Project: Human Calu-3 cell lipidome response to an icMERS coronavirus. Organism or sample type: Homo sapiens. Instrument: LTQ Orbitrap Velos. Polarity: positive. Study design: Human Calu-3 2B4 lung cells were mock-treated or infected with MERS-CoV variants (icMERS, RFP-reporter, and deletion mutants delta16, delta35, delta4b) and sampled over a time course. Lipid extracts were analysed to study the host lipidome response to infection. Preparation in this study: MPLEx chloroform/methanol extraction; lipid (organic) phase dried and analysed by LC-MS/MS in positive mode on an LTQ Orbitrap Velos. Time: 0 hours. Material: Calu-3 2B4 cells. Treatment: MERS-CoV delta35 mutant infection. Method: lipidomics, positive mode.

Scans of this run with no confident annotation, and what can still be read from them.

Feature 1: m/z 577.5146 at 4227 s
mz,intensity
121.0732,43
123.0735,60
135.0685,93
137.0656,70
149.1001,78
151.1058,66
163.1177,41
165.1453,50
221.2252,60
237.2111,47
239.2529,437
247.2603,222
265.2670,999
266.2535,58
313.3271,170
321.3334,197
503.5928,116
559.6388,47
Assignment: Composition C37H69O4+; not identified further. This scan alone may not settle the call.

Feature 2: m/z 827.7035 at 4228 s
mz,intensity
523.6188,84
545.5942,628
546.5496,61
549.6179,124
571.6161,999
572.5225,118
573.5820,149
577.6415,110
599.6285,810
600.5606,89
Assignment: Composition C51H96NaO6+; not identified further. This scan alone may not settle the call.

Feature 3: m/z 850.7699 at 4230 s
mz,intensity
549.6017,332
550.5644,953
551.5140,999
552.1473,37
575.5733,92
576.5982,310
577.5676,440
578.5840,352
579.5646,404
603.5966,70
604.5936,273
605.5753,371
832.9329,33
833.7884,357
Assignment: Tentative composition C53H102NO6+. The selected precursor is its M+2 isotope peak.

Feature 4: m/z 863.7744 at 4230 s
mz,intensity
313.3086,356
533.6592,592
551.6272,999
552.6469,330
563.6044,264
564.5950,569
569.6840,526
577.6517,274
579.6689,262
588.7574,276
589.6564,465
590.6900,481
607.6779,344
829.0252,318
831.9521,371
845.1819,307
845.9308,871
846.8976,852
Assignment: Tentative composition C53H103N2O6+. This ion alone may not settle the call.

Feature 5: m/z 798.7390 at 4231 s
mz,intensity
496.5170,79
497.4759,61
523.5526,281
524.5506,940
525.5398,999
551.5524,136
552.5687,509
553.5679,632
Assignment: Tentative composition C49H98NO6+. The selected precursor is its M+2 isotope peak.

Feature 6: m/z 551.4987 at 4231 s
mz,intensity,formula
93.0694,69,C7H9+
95.0850,999,C7H11+
96.0884,128,
97.1006,300,C7H13+
109.1008,642,C8H13+
110.1041,71,
111.1163,102,C8H15+
121.1009,137,C9H13+
122.1042,53,
123.1164,278,C9H15+
135.1165,123,C10H15+
136.1198,49,
137.1321,120,C10H17+
149.1322,57,C11H17+
239.2365,74,C16H31O+
296.3303,232,
534.5965,72,
551.4999,157,C35H67O4+ (precursor)
Assignment: Tentative composition C35H67O4+. This scan alone may not settle the call.

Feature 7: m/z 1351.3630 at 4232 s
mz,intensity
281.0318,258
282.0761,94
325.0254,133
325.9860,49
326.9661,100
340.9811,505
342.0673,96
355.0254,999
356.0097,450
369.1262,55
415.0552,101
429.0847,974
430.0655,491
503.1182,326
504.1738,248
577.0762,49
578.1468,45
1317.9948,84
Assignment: Likely siloxane background ion. This scan alone may not settle the call.

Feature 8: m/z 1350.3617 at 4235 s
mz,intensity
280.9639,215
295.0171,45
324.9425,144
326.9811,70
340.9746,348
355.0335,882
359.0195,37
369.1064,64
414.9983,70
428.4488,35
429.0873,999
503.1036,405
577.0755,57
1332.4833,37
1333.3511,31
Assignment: Likely siloxane background ion. This scan alone may not settle the call.
